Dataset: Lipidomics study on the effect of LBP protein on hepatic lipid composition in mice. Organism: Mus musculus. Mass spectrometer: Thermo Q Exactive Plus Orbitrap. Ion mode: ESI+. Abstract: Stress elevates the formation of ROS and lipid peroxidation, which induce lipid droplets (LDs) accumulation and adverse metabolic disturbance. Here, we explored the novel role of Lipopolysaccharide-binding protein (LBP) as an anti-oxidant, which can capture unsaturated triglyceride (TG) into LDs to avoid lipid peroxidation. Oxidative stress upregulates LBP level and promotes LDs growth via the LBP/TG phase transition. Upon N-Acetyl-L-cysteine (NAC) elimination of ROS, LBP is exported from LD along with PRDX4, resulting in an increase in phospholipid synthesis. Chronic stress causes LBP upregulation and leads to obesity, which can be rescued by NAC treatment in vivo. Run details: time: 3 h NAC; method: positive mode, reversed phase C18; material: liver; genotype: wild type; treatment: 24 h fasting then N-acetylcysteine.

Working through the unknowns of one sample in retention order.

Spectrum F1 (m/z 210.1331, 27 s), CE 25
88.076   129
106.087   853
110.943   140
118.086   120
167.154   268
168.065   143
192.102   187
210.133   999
Tentatively bis-tris, OCCN(CCO)C(CO)(CO)CO or a related isomer (C8H19NO5, [M+H]+). Class: Organonitrogen compounds. The spectrum may be mixed.
Fragment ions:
- 88.076 = C4H10NO+
- 106.087 = C4H12NO2+
- 118.086 = C5H12NO2+ (loss of C3H8O3)
- 210.133 = C8H20NO5+ precursor
Chance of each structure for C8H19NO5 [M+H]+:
- bis-tris, OCCN(CCO)C(CO)(CO)CO, p=0.39
- not listed, p=0.61

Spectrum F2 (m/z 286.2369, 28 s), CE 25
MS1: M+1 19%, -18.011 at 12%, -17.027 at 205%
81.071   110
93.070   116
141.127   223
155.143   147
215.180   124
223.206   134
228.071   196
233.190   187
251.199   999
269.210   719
The ion is C16H32NO3+. This scan alone may not settle the call.

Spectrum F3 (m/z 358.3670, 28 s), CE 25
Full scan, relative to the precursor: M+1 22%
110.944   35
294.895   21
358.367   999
Tentative composition C22H48NO2+. This scan alone may not settle the call.

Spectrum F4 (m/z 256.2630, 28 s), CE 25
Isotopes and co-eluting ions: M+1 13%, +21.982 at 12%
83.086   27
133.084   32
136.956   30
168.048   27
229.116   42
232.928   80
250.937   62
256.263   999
Tentative composition C16H34NO+. The call may need more than this one scan.

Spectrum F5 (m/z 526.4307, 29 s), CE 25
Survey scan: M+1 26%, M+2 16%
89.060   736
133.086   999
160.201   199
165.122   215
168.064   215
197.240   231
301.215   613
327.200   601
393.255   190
Tentative composition C27H60NO8+.

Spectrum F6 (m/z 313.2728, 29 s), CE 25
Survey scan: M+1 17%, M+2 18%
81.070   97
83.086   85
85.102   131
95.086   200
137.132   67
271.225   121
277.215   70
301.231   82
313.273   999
Tentatively the lipid MG 16:0 (C19H38O4, [M+H-H2O]+).
Fragment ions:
- 81.070 = C6H9+
- 83.086 = C6H11+
- 85.102 = C6H13+
- 95.086 = C7H11+
- 137.132 = C10H17+
- 313.273 = C19H37O3+ precursor

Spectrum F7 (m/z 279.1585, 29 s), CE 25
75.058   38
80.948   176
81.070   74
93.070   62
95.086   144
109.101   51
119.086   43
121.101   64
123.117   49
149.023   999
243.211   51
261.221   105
Ion C16H23O4+, likely [M+H]+ of C16H22O4; structure open. The spectrum may be mixed.
Fragment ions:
- 81.070 = C6H9+
- 93.070 = C7H9+
- 95.086 = C7H11+
- 109.101 = C8H13+
- 119.086 = C9H11+
- 121.101 = C9H13+
- 123.117 = C9H15+
- 149.023 = C8H5O3+
Chance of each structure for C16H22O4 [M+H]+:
- Dibutyl phthalate, CCCCOC(=O)c1ccccc1C(=O)OCCCC, p=0.30
- Diisobutyl phthalate, CC(C)COC(=O)c1ccccc1C(=O)OCC(C)C, p=0.08
- not listed, p=0.62

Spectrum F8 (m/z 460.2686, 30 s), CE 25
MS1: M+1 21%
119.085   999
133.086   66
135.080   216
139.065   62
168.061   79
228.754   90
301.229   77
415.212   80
Tentative composition C26H38NO6+. This scan alone may not settle the call.
Fragment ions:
- 119.085 = C9H11+
- 135.080 = C9H11O+
- 415.212 = C24H31O6+ (loss of C2H7N)
